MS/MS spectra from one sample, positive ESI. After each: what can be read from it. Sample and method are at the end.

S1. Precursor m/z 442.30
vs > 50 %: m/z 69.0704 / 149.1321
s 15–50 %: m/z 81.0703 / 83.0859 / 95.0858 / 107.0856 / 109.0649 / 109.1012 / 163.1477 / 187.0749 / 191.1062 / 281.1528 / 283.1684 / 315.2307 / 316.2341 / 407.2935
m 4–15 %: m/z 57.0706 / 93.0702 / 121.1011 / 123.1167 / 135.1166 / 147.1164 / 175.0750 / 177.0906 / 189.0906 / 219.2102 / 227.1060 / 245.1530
Fragments with one fitting formula: 163.1477 C12H19+, 149.1321 C11H17+, 147.1164 C11H15+, 135.1166 C10H15+, 123.1167 C9H15+, 109.1012 C8H13+, 109.0649 C7H9O+, 107.0856 C8H11+, 95.0858 C7H11+, 93.0702 C7H9+. No formula scored well. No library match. Retention 3437 s.

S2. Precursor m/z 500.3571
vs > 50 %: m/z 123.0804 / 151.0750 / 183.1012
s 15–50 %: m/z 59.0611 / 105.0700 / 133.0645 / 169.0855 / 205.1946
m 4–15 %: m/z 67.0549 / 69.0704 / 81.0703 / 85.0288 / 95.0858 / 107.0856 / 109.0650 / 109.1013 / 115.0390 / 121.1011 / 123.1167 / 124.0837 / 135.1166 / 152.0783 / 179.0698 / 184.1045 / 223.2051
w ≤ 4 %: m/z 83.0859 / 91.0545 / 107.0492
Fragments with one fitting formula: 135.1166 C10H15+, 123.0804 C8H11O+, 115.0390 C5H7O3+, 109.1013 C8H13+, 109.0650 C7H9O+, 105.0700 C8H9+, 95.0858 C7H11+. No formula scored well. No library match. Retention 3437 s.

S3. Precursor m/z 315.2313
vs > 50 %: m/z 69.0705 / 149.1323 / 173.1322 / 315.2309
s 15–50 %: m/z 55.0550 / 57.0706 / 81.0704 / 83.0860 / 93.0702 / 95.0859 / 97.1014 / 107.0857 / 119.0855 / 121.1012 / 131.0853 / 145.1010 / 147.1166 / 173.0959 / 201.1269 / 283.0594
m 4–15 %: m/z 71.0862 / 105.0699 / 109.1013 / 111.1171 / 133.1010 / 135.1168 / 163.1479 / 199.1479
Fragments with one fitting formula: 173.1322 C13H17+, 163.1479 C12H19+, 149.1323 C11H17+, 147.1166 C11H15+, 145.1010 C11H13+, 135.1168 C10H15+, 133.1010 C10H13+, 131.0853 C10H11+, 119.0855 C9H11+, 111.1171 C8H15+, 109.1013 C8H13+, 107.0857 C8H11+, 97.1014 C7H13+, 95.0859 C7H11+, 93.0702 C7H9+. No formula scored well. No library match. Retention 3437 s.

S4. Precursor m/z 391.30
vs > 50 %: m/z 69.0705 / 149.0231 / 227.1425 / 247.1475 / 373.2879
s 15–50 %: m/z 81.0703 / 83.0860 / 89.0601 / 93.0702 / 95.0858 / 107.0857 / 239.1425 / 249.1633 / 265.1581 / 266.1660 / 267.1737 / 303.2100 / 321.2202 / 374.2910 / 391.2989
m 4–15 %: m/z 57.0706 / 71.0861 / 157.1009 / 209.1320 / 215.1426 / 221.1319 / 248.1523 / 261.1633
Fragments with one fitting formula: 157.1009 C12H13+, 107.0857 C8H11+, 95.0858 C7H11+, 93.0702 C7H9+. No formula scored well. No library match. Retention 3438 s.

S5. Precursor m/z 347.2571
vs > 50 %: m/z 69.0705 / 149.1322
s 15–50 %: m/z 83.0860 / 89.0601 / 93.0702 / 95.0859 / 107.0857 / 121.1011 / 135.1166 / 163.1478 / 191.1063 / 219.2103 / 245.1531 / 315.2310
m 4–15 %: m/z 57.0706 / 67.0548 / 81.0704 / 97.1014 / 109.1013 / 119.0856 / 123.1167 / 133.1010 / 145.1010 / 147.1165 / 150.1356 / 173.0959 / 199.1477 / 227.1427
Fragments with one fitting formula: 163.1478 C12H19+, 149.1322 C11H17+, 147.1165 C11H15+, 145.1010 C11H13+, 135.1166 C10H15+, 133.1010 C10H13+, 123.1167 C9H15+, 119.0856 C9H11+, 109.1013 C8H13+, 107.0857 C8H11+, 97.1014 C7H13+, 95.0859 C7H11+, 93.0702 C7H9+, 89.0601 C4H9O2+. Possible markers: 89.0601 (polyethylene glycol unit). No formula scored well. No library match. Retention 3438 s.

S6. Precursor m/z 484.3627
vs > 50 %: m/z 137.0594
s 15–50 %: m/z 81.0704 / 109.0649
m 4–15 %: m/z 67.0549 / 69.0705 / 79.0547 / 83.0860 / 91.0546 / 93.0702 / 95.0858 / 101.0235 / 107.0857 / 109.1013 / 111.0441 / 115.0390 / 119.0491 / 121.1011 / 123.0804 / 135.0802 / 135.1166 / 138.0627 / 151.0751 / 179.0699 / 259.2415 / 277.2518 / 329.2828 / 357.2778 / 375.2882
Fragments with one fitting formula: 151.0751 C9H11O2+, 137.0594 C8H9O2+, 135.1166 C10H15+, 135.0802 C9H11O+, 123.0804 C8H11O+, 115.0390 C5H7O3+, 111.0441 C6H7O2+, 109.1013 C8H13+, 109.0649 C7H9O+, 107.0857 C8H11+, 95.0858 C7H11+, 93.0702 C7H9+. No formula scored well. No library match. Retention 3439 s.

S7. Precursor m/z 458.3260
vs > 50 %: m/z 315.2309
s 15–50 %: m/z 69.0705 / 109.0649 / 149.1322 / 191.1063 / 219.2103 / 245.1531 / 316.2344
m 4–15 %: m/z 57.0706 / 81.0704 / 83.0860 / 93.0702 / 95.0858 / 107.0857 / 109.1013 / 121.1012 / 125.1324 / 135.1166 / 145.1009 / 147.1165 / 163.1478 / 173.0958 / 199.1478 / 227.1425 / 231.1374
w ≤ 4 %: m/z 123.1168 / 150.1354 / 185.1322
Fragments with one fitting formula: 163.1478 C12H19+, 149.1322 C11H17+, 147.1165 C11H15+, 145.1009 C11H13+, 135.1166 C10H15+, 125.1324 C9H17+, 109.1013 C8H13+, 109.0649 C7H9O+, 107.0857 C8H11+, 95.0858 C7H11+, 93.0702 C7H9+. No formula scored well. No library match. Retention 3439 s.

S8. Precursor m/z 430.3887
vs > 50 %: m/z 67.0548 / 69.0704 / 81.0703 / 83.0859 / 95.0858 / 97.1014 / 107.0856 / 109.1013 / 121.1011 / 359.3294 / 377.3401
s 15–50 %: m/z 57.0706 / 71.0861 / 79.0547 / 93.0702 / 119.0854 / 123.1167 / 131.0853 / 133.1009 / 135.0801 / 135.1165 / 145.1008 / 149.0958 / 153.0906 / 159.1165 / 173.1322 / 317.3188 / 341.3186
Fragments with one fitting formula: 173.1322 C13H17+, 159.1165 C12H15+, 149.0958 C10H13O+, 145.1008 C11H13+, 135.1165 C10H15+, 135.0801 C9H11O+, 133.1009 C10H13+, 131.0853 C10H11+, 123.1167 C9H15+, 119.0854 C9H11+, 109.1013 C8H13+, 107.0856 C8H11+, 97.1014 C7H13+, 95.0858 C7H11+, 93.0702 C7H9+. No formula scored well. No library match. Retention 3439 s.

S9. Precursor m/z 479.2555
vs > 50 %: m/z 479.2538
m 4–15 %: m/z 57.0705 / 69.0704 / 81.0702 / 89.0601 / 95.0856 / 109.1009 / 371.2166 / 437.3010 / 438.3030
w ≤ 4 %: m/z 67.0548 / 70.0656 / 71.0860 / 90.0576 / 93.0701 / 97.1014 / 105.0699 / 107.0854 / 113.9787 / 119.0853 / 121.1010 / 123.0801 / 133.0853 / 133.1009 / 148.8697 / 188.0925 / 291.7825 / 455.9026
Fragments with one fitting formula: 133.1009 C10H13+, 133.0853 C6H13O3+, 123.0801 C8H11O+, 119.0853 C9H11+, 109.1009 C8H13+, 107.0854 C8H11+, 105.0699 C8H9+, 97.1014 C7H13+, 95.0856 C7H11+, 93.0701 C7H9+, 89.0601 C4H9O2+, 81.0702 C6H9+. Possible markers: 133.0853 (polyethylene glycol unit), 89.0601 (polyethylene glycol unit). No formula scored well. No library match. Retention 3440 s.

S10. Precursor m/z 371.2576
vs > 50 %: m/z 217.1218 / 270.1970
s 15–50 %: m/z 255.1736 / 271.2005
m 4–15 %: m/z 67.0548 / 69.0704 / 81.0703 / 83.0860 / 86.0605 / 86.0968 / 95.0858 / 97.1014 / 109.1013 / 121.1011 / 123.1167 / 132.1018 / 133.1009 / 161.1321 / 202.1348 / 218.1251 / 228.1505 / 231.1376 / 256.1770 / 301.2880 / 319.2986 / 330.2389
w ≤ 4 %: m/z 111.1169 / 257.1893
Fragments with one fitting formula: 132.1018 C6H14NO2+, 109.1013 C8H13+, 97.1014 C7H13+, 95.0858 C7H11+. No formula scored well. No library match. Retention 3440 s.

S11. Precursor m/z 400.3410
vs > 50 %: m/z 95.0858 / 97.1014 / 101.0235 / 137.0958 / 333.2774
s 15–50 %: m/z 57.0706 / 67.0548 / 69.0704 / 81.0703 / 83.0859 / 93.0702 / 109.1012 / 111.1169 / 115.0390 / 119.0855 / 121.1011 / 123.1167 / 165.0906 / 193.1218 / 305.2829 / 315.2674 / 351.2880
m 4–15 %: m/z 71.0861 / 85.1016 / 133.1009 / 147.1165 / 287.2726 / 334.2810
Fragments with one fitting formula: 147.1165 C11H15+, 137.0958 C9H13O+, 133.1009 C10H13+, 123.1167 C9H15+, 119.0855 C9H11+, 115.0390 C5H7O3+, 111.1169 C8H15+, 109.1012 C8H13+, 101.0235 C4H5O3+, 97.1014 C7H13+, 95.0858 C7H11+, 93.0702 C7H9+. No formula scored well. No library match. Retention 3441 s.

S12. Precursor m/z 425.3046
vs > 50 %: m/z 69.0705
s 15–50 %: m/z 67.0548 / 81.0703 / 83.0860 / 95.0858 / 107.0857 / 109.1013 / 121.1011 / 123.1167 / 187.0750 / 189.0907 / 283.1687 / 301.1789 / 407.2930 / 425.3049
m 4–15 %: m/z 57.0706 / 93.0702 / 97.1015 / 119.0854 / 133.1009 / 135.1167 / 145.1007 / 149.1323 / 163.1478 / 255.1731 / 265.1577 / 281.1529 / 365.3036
Fragments with one fitting formula: 163.1478 C12H19+, 149.1323 C11H17+, 145.1007 C11H13+, 135.1167 C10H15+, 133.1009 C10H13+, 123.1167 C9H15+, 119.0854 C9H11+, 109.1013 C8H13+, 107.0857 C8H11+, 97.1015 C7H13+, 95.0858 C7H11+, 93.0702 C7H9+. No formula scored well. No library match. Retention 3442 s.

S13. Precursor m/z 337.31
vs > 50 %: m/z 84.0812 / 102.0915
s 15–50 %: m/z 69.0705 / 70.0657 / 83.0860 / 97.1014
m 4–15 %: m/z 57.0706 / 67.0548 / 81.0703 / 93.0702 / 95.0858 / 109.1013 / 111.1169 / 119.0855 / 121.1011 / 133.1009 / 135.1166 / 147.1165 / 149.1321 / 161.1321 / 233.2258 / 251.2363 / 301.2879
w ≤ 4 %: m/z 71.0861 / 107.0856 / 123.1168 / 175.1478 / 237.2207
Fragments with one fitting formula: 149.1321 C11H17+, 135.1166 C10H15+, 133.1009 C10H13+, 111.1169 C8H15+, 109.1013 C8H13+, 102.0915 C5H12NO+, 97.1014 C7H13+, 95.0858 C7H11+. No formula scored well. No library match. Retention 3442 s.

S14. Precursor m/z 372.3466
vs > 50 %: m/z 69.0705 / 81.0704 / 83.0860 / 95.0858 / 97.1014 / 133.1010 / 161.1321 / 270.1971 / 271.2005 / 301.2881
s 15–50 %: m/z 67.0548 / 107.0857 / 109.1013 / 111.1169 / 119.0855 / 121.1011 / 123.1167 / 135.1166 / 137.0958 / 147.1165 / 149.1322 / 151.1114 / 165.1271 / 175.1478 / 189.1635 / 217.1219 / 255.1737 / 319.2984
Fragments with one fitting formula: 165.1271 C11H17O+, 161.1321 C12H17+, 151.1114 C10H15O+, 149.1322 C11H17+, 147.1165 C11H15+, 137.0958 C9H13O+, 135.1166 C10H15+, 133.1010 C10H13+, 123.1167 C9H15+, 119.0855 C9H11+, 111.1169 C8H15+, 109.1013 C8H13+, 107.0857 C8H11+, 97.1014 C7H13+, 95.0858 C7H11+. No formula scored well. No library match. Retention 3443 s.

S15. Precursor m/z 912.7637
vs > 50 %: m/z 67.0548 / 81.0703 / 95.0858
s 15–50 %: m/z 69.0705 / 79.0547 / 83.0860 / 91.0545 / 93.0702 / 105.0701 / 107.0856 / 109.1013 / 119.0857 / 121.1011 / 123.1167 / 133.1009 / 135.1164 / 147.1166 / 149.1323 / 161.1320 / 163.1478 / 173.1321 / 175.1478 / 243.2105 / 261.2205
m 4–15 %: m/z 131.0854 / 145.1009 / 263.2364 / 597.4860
Fragments with one fitting formula: 173.1321 C13H17+, 163.1478 C12H19+, 161.1320 C12H17+, 149.1323 C11H17+, 147.1166 C11H15+, 145.1009 C11H13+, 135.1164 C10H15+, 133.1009 C10H13+, 131.0854 C10H11+, 123.1167 C9H15+, 119.0857 C9H11+, 109.1013 C8H13+, 107.0856 C8H11+, 105.0701 C8H9+, 95.0858 C7H11+, 93.0702 C7H9+, 91.0545 C7H7+. Possible markers: 91.0545 (benzyl or tropylium). No formula scored well. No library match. Retention 3444 s.

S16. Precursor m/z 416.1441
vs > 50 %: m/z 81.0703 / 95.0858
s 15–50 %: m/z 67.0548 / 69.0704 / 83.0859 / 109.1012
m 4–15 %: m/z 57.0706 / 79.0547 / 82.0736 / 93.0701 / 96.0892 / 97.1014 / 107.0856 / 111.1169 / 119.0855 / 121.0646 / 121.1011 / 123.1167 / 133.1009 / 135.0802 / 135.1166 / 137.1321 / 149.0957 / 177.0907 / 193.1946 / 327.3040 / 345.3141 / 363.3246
Fragments with one fitting formula: 149.0957 C10H13O+, 137.1321 C10H17+, 135.0802 C9H11O+, 123.1167 C9H15+, 119.0855 C9H11+, 111.1169 C8H15+, 109.1012 C8H13+, 107.0856 C8H11+, 97.1014 C7H13+, 95.0858 C7H11+, 93.0701 C7H9+. No formula scored well. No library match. Retention 3444 s.

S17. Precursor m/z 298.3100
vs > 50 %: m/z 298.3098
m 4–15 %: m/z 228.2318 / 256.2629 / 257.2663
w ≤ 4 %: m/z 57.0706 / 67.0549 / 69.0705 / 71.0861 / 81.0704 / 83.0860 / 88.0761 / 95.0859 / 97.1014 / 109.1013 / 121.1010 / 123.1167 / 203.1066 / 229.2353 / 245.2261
Fragments with one fitting formula: 97.1014 C7H13+, 95.0859 C7H11+. No formula scored well. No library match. Retention 3444 s.

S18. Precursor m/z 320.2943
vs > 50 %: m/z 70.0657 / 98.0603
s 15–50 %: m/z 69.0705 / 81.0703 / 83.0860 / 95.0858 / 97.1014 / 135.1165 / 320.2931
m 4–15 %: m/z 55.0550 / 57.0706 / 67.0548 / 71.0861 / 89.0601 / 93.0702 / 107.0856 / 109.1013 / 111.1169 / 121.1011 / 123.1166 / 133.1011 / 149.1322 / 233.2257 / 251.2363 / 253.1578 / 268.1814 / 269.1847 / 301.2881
Fragments with one fitting formula: 149.1322 C11H17+, 135.1165 C10H15+, 111.1169 C8H15+, 109.1013 C8H13+, 107.0856 C8H11+, 98.0603 C5H8NO+, 97.1014 C7H13+, 95.0858 C7H11+, 93.0702 C7H9+. No formula scored well. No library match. Retention 3445 s.

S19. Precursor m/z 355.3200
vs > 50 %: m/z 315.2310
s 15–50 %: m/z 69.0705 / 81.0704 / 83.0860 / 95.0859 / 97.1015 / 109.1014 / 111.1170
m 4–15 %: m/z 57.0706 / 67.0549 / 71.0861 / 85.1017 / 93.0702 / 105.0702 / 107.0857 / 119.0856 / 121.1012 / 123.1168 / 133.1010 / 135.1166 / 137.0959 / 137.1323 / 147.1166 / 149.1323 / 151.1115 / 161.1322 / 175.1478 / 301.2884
Fragments with one fitting formula: 151.1115 C10H15O+, 149.1323 C11H17+, 147.1166 C11H15+, 137.1323 C10H17+, 137.0959 C9H13O+, 135.1166 C10H15+, 133.1010 C10H13+, 123.1168 C9H15+, 119.0856 C9H11+, 111.1170 C8H15+, 109.1014 C8H13+, 107.0857 C8H11+, 105.0702 C8H9+, 97.1015 C7H13+. No formula scored well. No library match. Retention 3446 s.

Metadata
Organism or sample type: Aspergillus wentii
Instrument: Q Exactive
Project: FAC-MS A terreus
MassIVE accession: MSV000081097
